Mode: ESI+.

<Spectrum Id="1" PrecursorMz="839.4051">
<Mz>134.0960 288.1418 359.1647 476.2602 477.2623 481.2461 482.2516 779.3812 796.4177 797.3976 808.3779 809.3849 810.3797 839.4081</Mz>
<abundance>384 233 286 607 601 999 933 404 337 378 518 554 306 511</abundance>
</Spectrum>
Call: Losses from the precursor: C2H2O to 797.3976, C2H4O2 to 779.3812. RT 21.2 min.

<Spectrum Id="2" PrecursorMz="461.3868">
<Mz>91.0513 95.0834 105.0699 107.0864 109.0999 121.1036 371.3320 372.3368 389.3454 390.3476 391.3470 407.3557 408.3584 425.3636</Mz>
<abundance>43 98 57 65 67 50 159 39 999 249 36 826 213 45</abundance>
<annotation>"" "" "C8H9+" "C8H11+" "C8H13+" "" "C26H43O+ (H10O5 lost)" "" "C26H45O2+ (H8O4 lost)" "" "" "C26H47O3+ (3 H2O lost)" "" "C26H49O4+ (2 H2O lost)"</annotation>
</Spectrum>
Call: Ion C26H53O6+, likely [M+H]+ of C26H52O6; structure open. Class: Fatty Acyls. RT 21.2 min.

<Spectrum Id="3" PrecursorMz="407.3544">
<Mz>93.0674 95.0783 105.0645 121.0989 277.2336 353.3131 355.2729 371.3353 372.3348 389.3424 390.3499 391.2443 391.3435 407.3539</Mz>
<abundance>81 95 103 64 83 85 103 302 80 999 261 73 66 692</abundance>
<annotation>"" "" "" "" "" "" "" "C26H43O+ (2 H2O lost)" "" "C26H45O2+ (H2O lost)" "" "" "" "C26H47O3+ precursor"</annotation>
</Spectrum>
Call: Best ion formula, uncertain: C26H47O3+. RT 21.2 min.

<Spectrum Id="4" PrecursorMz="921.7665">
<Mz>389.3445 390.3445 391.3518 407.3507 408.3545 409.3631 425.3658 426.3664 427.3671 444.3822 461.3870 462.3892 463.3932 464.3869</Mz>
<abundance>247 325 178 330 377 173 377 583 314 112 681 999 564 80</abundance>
<annotation>"C26H45O2+" "" "" "C26H47O3+" "" "" "C26H49O4+" "" "" "" "C26H53O6+" "" "C33H51O+" ""</annotation>
</Spectrum>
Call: Ion C52H105O12+, likely [2M+H]+ of C26H52O6; structure open. Another ion of the same compound would help confirm this. RT 21.2 min.

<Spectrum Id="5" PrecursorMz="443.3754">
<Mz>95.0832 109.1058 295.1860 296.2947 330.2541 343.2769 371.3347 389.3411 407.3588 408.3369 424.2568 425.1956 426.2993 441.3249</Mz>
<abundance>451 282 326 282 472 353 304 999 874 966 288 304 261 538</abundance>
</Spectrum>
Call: Best ion formula, uncertain: C26H51O5+. Another ion of the same compound would help confirm this. Much of the strong signal is not assigned to this ion. RT 21.3 min.

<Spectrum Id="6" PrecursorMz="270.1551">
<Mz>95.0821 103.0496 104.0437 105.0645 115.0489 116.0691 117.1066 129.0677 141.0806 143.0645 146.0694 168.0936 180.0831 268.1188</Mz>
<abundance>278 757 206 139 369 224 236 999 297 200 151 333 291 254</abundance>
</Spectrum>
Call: By mass alone: 115.0489 C4H7N2O2+, 105.0645 C3H9N2O2+. RT 21.3 min.

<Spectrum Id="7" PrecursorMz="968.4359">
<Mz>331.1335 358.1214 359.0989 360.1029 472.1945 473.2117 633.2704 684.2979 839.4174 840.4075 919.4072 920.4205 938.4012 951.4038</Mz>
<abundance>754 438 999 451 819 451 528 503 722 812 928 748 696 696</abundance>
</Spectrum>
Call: Losses from the precursor: NH3 to 951.4038. RT 21.4 min.

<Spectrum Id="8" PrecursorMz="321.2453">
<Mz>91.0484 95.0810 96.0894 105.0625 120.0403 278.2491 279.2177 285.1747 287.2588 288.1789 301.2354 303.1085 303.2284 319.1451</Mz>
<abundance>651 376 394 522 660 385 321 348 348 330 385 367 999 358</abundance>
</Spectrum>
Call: Losses from the precursor: H2S to 287.2588. RT 21.5 min.

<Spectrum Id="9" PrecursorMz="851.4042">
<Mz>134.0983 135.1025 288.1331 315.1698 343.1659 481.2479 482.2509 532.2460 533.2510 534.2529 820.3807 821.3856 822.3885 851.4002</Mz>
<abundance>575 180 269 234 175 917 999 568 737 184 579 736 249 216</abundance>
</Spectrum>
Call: Losses from the precursor: CH2O to 821.3856. RT 21.6 min.

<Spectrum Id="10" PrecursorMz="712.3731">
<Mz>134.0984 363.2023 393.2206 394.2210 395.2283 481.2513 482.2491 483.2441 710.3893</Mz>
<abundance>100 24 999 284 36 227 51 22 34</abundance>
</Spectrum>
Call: No annotation. RT 21.7 min.

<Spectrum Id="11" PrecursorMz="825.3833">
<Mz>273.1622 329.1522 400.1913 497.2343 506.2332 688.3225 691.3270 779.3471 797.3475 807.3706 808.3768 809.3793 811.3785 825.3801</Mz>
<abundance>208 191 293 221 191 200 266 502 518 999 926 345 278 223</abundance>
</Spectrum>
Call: Losses from the precursor: H2O to 807.3706, C2H4 to 797.3475. RT 21.8 min.

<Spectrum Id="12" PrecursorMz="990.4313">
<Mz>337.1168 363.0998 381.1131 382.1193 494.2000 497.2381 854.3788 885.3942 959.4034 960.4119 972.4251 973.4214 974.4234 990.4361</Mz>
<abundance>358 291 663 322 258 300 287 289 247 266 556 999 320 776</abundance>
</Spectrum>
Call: Losses from the precursor: H2O to 972.4251, CH2O to 960.4119. RT 21.9 min.

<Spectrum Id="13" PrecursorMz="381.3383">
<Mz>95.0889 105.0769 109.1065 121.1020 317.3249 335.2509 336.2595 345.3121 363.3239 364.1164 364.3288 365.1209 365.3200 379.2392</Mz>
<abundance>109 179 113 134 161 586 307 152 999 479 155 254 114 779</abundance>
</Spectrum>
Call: Losses from the precursor: H2O to 363.3239. By mass alone: 121.1020 C9H13+. RT 22.1 min.

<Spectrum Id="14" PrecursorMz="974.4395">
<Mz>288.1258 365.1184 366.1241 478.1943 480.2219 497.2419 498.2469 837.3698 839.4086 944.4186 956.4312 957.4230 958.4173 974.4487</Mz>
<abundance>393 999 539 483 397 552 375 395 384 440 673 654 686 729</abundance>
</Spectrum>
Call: Losses from the precursor: H2O to 956.4312, CH2O to 944.4186. RT 22.1 min.

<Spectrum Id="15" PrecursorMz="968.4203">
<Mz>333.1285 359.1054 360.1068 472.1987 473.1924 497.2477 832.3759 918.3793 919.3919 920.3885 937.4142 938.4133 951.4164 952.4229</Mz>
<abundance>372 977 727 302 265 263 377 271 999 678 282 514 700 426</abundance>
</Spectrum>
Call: Losses from the precursor: CH2O to 938.4133. RT 22.1 min.

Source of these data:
Organism or sample type: Micromonospora aurantiaca
Mass spectrometer: micrOTOF-Q II
Preparation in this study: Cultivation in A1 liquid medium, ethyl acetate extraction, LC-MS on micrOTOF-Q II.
Sample: medium: A1 liquid medium; material: culture extract; extract: ethyl acetate
Study: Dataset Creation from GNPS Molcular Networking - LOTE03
